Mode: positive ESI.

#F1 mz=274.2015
MZ=81.0701|INT=28 = C6H9+
MZ=95.0856|INT=38 = C7H11+
MZ=109.0650|INT=17 = C7H9O+
MZ=119.0854|INT=15 = C9H11+
MZ=148.0478|INT=15
MZ=161.1327|INT=34 = C12H17+
MZ=163.0393|INT=15
MZ=164.0425|INT=21
MZ=165.0915|INT=16
MZ=179.1070|INT=20 = C11H15O2+
MZ=179.1431|INT=31 = C12H19O+
MZ=183.1017|INT=50
MZ=192.0375|INT=16
MZ=193.0865|INT=16
MZ=197.1537|INT=34 = C12H21O2+
MZ=215.1642|INT=32 = C12H23O3+
MZ=225.1145|INT=15
MZ=225.1487|INT=100 = C13H21O3+
Interpretation: Ion formula probably C14H28NO4+. Observed at 476 s.

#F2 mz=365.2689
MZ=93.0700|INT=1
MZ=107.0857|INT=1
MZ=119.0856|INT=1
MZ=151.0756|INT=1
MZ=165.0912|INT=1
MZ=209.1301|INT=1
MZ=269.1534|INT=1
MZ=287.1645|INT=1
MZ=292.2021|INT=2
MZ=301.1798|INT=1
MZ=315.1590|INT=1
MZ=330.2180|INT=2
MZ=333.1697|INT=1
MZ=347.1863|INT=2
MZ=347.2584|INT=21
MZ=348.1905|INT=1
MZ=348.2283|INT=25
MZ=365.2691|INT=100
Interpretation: C22H37O4+; most likely C22H36O4 as [M+H]+. No structure assigned. Observed at 478 s.

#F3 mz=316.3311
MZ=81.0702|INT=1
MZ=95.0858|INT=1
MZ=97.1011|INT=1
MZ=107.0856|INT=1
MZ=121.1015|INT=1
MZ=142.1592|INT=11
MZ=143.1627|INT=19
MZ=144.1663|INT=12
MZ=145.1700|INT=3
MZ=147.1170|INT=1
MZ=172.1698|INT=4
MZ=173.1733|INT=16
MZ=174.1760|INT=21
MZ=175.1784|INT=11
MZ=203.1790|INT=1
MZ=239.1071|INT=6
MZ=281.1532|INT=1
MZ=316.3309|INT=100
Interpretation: Low-mass fragments fit 172.1698 C10H22NO+, 142.1592 C9H20N+, 107.0856 C8H11+, 97.1011 C7H13+, 95.0858 C7H11+, 81.0702 C6H9+. No confident formula. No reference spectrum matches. Observed at 544 s.

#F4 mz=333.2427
MZ=81.0702|INT=52 = C6H9+
MZ=91.0543|INT=56 = C7H7+
MZ=93.0700|INT=58 = C7H9+
MZ=95.0858|INT=42 = C7H11+
MZ=105.0701|INT=73 = C8H9+
MZ=107.0856|INT=53 = C8H11+
MZ=109.1012|INT=45 = C8H13+
MZ=117.0700|INT=46 = C9H9+
MZ=119.0857|INT=55 = C9H11+
MZ=121.1013|INT=52 = C9H13+
MZ=131.0857|INT=66 = C10H11+
MZ=133.1013|INT=52
MZ=145.1014|INT=74 = C11H13+
MZ=147.1169|INT=42 = C11H15+
MZ=159.1169|INT=45 = C12H15+
MZ=173.1331|INT=42 = C13H17+
MZ=215.1069|INT=100
MZ=315.1958|INT=71
Interpretation: Composition C21H33O3+; not identified further. Observed at 575 s.

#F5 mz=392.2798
MZ=79.0545|INT=20 = C6H7+
MZ=81.0701|INT=37 = C6H9+
MZ=91.0543|INT=32 = C7H7+
MZ=93.0701|INT=28 = C7H9+
MZ=95.0857|INT=28 = C7H11+
MZ=105.0700|INT=29 = C8H9+
MZ=107.0857|INT=26 = C8H11+
MZ=117.0698|INT=23 = C9H9+
MZ=119.0855|INT=33 = C9H11+
MZ=131.0857|INT=32 = C10H11+
MZ=133.1013|INT=29
MZ=145.1013|INT=21 = C11H13+
MZ=147.0807|INT=25 = C10H11O+
MZ=149.0236|INT=100 = C8H5O3+
MZ=150.0269|INT=46
MZ=157.1013|INT=22 = C12H13+
MZ=159.1170|INT=21 = C12H15+
MZ=183.1171|INT=23 = C14H15+
Interpretation: C23H38NO4+; most likely C23H34O4 as [M+NH4]+. No structure assigned. Observed at 630 s.

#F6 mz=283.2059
MZ=81.0704|INT=3 = C6H9+
MZ=91.8927|INT=5
MZ=129.0698|INT=5 = C10H9+
MZ=133.1015|INT=7
MZ=155.0853|INT=4 = C12H11+
MZ=161.0959|INT=5 = C11H13O+
MZ=181.1011|INT=6 = C14H13+
MZ=195.1164|INT=9 = C15H15+
MZ=199.1493|INT=6 = C15H19+
MZ=209.1330|INT=6 = C16H17+
MZ=213.1267|INT=4 = C15H17O+
MZ=239.1823|INT=4
MZ=265.1942|INT=15
MZ=283.2060|INT=100 = C20H27O+ (precursor)
Interpretation: Composition C20H27O+; not identified further. Observed at 662 s.

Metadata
Source given for the study: Ocean Environmental Samples
Acquired on: Q Exactive
Study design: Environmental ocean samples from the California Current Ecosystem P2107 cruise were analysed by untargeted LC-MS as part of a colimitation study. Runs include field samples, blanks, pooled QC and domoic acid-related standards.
Method: Q Exactive
Data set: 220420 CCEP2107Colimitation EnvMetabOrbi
